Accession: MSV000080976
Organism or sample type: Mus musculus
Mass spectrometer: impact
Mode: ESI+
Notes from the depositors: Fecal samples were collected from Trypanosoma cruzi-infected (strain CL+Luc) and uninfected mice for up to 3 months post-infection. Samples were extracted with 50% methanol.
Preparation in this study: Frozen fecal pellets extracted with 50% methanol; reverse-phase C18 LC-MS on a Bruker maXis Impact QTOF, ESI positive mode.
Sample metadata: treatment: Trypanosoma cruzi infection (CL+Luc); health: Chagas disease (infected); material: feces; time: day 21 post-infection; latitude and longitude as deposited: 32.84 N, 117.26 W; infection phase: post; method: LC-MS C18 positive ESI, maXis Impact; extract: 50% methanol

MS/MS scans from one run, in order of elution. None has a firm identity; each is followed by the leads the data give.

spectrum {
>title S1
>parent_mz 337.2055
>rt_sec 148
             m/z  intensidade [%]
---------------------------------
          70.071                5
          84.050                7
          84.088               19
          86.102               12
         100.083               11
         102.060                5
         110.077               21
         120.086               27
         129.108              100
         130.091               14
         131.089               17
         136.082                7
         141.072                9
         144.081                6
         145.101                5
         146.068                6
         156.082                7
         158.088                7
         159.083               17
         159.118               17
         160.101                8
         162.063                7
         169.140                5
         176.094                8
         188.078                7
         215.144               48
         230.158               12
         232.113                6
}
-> Low-mass fragments fit 159.118 C12H15+, 156.082 C11H10N+. Formula: undetermined. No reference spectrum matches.

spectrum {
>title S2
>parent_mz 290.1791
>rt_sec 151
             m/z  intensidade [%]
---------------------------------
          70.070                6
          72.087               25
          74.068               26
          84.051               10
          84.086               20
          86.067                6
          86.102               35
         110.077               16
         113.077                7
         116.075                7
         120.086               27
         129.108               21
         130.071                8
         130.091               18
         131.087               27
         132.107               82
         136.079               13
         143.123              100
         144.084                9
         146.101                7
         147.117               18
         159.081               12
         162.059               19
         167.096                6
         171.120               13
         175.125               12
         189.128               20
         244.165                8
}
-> Low-mass fragments fit 131.087 C10H11+. Formula: undetermined. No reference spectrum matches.

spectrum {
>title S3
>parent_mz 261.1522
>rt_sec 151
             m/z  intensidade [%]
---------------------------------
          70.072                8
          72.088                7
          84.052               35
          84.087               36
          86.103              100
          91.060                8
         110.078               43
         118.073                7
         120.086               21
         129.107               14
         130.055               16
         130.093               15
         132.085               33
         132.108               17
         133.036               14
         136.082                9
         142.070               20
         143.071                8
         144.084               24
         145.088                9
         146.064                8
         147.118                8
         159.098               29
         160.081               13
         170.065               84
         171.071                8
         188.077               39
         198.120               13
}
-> Precursor loses C5H7NO3 to 132.108. Low-mass fragments fit 147.118 C11H15+. Formula: undetermined. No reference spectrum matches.
